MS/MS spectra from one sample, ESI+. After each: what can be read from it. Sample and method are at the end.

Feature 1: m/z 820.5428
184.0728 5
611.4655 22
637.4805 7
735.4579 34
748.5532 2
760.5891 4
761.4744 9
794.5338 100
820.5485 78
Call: Ion formula probably C44H80NNaO9P+. Eluted at 4.7 min.

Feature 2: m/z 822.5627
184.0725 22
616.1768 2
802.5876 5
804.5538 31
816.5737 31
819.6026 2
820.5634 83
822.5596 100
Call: Ion formula probably C46H81NO9P+. This scan alone may not settle the call. Eluted at 4.4 min.

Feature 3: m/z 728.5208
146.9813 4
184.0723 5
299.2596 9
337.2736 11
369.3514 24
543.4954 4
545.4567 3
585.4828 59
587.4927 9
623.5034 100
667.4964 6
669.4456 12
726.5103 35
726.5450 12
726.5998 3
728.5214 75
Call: Likely the lipid PC 30:0 (C38H76NO8P, [M+Na]+). Another ion of the same compound would help confirm this. Estimated probability 0.70. Eluted at 6.0 min.

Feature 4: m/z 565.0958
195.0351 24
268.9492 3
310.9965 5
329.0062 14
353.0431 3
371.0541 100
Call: Tentative formulas, best first: C21H26O16P+ 0.24. Eluted at 4.9 min.

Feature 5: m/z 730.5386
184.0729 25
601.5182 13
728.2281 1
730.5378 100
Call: Ion C40H77NO8P+, likely [M+H]+ of C40H76NO8P; structure open. Class: Glycerophospholipids. Estimated probability 0.81. Eluted at 5.5 min.

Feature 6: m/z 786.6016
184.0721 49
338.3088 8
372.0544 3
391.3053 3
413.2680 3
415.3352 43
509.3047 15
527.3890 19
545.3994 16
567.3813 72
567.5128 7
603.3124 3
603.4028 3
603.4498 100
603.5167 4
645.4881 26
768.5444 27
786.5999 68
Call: Ion formula probably C44H85NO8P+. Eluted at 4.1 min.

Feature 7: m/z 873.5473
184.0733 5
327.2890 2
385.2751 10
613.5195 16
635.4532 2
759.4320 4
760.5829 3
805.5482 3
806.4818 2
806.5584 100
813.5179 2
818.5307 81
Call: Ion formula probably C46H82O13P+. Another ion of the same compound would help confirm this. Estimated probability 0.53. Eluted at 5.6 min.

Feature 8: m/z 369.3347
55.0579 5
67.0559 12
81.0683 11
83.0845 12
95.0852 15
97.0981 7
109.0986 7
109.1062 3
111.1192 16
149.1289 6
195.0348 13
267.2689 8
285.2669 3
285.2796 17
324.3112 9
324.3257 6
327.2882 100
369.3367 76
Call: Tentative formulas, best first: C23H45O3+ 0.27. Precursor loses C3H6 to 327.2882. Low-mass fragments fit 95.0852 C7H11+. Eluted at 4.8 min.

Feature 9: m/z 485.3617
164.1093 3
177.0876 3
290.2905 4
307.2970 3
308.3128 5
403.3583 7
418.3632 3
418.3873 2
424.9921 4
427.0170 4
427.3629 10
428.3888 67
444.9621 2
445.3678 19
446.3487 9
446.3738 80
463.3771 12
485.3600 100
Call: Ion C29H50NaO4+, likely [M+Na]+ of C29H50O4; structure open. Another ion of the same compound would help confirm this. Estimated probability 0.72. Eluted at 5.0 min.

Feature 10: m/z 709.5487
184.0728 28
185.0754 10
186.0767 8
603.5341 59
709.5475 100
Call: Likely the lipid PC 29:0 (C37H74NO8P, [M+NH4]+). Estimated probability 0.72. Eluted at 6.0 min.

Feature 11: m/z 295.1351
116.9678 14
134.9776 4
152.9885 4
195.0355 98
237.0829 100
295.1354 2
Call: Tentative formulas, best first: C17H16FN4+ 0.10. Eluted at 4.6 min.

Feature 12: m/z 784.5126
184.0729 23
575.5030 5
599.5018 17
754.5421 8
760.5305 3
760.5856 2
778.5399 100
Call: Ion formula C42H75NO10P+; adduct and structure open. Much of the strong signal is not assigned to this ion. Eluted at 5.3 min.

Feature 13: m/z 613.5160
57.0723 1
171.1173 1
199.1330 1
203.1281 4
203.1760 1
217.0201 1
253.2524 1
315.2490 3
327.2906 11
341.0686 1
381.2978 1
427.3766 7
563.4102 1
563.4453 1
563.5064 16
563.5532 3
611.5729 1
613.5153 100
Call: Tentative formulas, best first: C40H69O4+ 0.15. Low-mass fragments fit 171.1173 C13H15+. Eluted at 5.6 min.

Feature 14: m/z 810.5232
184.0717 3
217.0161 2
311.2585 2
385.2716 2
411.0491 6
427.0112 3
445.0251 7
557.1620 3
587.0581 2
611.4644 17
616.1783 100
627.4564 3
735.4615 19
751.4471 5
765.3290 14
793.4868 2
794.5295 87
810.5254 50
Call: Ion formula C42H78NNaO10P+; adduct and structure open. Another ion of the same compound would help confirm this. Eluted at 4.4 min.

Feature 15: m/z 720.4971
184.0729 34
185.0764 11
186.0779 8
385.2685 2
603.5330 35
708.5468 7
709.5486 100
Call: Ion formula probably C41H71NO7P+. Eluted at 6.0 min.

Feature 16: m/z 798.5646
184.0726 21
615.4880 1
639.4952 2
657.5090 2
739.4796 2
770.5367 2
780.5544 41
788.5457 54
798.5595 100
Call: Ion formula probably C44H81NO9P+. Estimated probability 0.64. Eluted at 4.4 min.

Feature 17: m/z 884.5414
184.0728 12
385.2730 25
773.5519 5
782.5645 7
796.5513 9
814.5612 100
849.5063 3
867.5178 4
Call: Ion formula probably C48H80NNaO10P+. Another ion of the same compound would help confirm this. Eluted at 4.5 min.

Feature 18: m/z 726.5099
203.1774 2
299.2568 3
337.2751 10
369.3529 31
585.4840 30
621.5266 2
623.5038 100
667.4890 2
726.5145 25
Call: Ion C40H73NO8P+, likely [M+H]+ of C40H72NO8P; structure open. Estimated probability 0.76. Eluted at 6.0 min.

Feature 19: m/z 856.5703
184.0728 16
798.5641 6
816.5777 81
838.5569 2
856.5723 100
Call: Ion formula probably C46H83NO11P+. Estimated probability 0.56. Eluted at 4.6 min.

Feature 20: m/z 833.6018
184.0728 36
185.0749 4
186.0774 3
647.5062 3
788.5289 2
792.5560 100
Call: Ion formula probably C44H86N2O10P+. Eluted at 5.8 min.

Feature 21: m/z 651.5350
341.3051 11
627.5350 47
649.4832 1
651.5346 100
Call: Likely inorganic or metal-containing ion. Estimated probability 0.80. Eluted at 5.8 min.

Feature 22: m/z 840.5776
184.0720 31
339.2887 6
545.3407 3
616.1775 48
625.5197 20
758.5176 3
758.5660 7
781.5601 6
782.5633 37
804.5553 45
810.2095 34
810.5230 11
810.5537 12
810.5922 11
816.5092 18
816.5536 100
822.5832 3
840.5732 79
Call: Ion formula probably C46H83NO10P+. Much of the strong signal is not assigned to this ion. Eluted at 5.5 min.

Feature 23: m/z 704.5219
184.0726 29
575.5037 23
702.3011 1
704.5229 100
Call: Ion C38H75NO8P+, likely [M+H]+ of C38H74NO8P; structure open. Class: Glycerophospholipids. Estimated probability 0.81. Eluted at 5.4 min.

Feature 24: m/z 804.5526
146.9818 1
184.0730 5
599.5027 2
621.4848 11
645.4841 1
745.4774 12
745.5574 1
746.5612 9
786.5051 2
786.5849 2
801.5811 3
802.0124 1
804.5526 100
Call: Ion formula probably C44H80NNaO8P+. Class: Glycerophospholipids. Estimated probability 0.69. Eluted at 6.0 min.

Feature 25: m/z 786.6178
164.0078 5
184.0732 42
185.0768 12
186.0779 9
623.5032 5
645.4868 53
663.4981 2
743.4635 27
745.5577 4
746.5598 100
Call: Ion formula probably C44H86N2O7P+. The selected precursor is its M+1 isotope peak. Eluted at 6.0 min.

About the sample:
Organism: Rattus norvegicus
Study design: Rats received bilateral rotator cuff tears of the supraspinatus muscle. Muscle lipidomes were profiled at 0, 10, 30 and 60 days after surgery to follow changes over time.
Preparation in this study: Lipid extraction from supraspinatus muscle.
Health: rotator cuff tear
Time: 30 days after surgery
Material: supraspinatus muscle
Setting: left shoulder
Dataset: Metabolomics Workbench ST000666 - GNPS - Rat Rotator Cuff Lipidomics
